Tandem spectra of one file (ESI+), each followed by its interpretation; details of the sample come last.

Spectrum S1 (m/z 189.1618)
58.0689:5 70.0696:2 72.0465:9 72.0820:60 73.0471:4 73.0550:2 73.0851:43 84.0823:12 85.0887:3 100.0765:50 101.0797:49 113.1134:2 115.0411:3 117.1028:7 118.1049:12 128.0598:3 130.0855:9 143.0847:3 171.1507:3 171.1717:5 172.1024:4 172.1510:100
Low-mass fragments fit 117.1028 C5H13N2O+, 100.0765 C5H10NO+. tR 0.5 min.

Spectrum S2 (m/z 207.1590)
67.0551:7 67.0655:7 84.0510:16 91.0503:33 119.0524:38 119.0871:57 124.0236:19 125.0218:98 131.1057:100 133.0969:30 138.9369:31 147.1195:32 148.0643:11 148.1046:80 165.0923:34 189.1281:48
Ion formula probably C10H23O4+. The call may need more than this one scan. tR 0.5 min.

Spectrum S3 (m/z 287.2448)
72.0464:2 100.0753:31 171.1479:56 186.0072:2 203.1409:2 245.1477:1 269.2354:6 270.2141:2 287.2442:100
Composition C14H31N4O2+; not identified further. This scan alone may not settle the call. tR 0.5 min.

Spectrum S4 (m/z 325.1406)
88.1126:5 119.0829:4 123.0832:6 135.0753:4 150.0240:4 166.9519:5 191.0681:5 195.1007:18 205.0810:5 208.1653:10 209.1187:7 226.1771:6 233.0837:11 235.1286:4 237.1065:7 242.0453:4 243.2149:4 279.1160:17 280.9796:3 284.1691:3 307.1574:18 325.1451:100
Low-mass fragments fit 88.1126 C5H14N+. tR 0.5 min.

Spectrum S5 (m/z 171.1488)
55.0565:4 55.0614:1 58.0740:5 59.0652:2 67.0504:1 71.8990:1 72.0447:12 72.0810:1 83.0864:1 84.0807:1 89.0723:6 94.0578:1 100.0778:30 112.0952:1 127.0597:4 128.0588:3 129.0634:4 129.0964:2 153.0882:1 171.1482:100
Ion formula probably C9H19N2O+. This scan alone may not settle the call. tR 0.6 min.

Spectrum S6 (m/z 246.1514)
58.9950:1 67.0574:2 69.0713:1 76.0236:1 81.0714:3 84.9948:1 86.9912:2 87.0272:2[C4H7S+] 123.1193:2 126.0210:1 142.1604:11 145.0567:3 157.1047:2[C9H17S+ (loss of C3H7NO2)] 185.9973:1 186.0875:1 193.1573:1 200.1482:8 205.0750:2 211.1373:3 211.1692:3 229.1271:32[C12H21O2S+ (loss of NH3)] 246.1526:100[precursor]
Ion formula probably C12H24NO2S+. This scan alone may not settle the call. tR 0.6 min.

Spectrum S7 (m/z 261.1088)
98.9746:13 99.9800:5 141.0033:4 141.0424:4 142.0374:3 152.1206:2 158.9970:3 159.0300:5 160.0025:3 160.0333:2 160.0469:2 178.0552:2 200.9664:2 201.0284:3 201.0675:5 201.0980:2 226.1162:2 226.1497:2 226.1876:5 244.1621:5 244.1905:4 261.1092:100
Ion formula probably C13H18NaO4+. This ion alone may not settle the call. tR 0.6 min.

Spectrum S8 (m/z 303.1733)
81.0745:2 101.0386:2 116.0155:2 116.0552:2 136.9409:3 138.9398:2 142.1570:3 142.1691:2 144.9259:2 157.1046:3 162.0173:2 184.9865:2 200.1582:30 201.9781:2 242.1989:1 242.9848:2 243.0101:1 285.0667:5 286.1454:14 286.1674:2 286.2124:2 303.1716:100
Neutral losses: NH3 to 286.1454. Ranked ion formulas (unconfirmed): C14H27N2O3S+ (38% of fragment height). The first would be C14H26N2O3S as [M+H]+. Assuming C14H27N2O3S+: fragments: 286.1454 C14H24NO3S+, 157.1046 C9H17S+, 116.0155 C4H6NOS+, 101.0386 C8H5+. tR 0.6 min.

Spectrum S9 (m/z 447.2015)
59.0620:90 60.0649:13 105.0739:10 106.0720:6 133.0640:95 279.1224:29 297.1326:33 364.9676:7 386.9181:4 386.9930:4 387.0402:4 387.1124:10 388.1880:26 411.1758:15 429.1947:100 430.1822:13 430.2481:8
Ion formula probably C24H31O8+. The call may need more than this one scan. tR 0.6 min.

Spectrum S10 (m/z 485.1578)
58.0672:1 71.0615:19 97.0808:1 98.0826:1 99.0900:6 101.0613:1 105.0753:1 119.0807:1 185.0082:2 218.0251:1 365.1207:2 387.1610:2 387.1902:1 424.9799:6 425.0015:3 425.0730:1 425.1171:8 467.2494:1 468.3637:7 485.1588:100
Ion formula probably C24H30KO8+. This ion alone may not settle the call. tR 0.6 min.

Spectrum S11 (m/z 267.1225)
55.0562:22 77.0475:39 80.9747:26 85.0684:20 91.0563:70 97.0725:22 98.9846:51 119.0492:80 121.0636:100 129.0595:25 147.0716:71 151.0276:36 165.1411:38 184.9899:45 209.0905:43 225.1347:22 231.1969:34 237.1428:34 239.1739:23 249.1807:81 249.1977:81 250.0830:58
Neutral losses: C6H10O4 to 121.0636. tR 0.6 min.

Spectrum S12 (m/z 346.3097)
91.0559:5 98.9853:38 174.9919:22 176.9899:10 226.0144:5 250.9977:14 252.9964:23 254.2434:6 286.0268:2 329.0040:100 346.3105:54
Ion formula probably C23H40NO+. This scan alone may not settle the call. Much of the strong signal is not assigned to this ion. tR 0.6 min.

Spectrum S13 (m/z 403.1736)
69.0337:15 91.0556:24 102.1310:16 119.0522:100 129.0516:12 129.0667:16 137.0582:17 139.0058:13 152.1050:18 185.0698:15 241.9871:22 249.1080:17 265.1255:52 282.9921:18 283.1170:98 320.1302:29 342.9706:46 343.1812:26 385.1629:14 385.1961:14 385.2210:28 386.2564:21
Neutral losses: H2O to 385.1629. Low-mass fragments fit 69.0337 C4H5O+. tR 0.6 min.

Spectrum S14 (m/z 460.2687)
119.0859:30[C9H11+] 135.0807:10[C9H11O+] 281.1393:5[C15H21O5+] 295.1198:1 397.2057:1 415.2117:48[C24H31O6+ (loss of C2H7N)] 460.2708:100[precursor]
Ion formula probably C26H38NO6+. tR 0.6 min.

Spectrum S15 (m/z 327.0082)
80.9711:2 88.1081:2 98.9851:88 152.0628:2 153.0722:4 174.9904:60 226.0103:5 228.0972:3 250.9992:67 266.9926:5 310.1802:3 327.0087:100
Ion formula probably C9H19Cl3O4P+. The call may need more than this one scan. tR 0.7 min.

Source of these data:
Source: Homo sapiens
Run details: dose: 200 µM oleate for 24 h; genotype: PPP1R3B knockdown (shRNA); treatment: BSA-oleate; material: HuH-7_Lok liver cell line cells; strain: HuH-7_Lok; medium: delipidated serum DMEM
Title: Metabolomics Workbench ST000679 - GNPS - Functional genomics study on Non Alcoholic fatty liver disease (NAFLD) - part II
Repository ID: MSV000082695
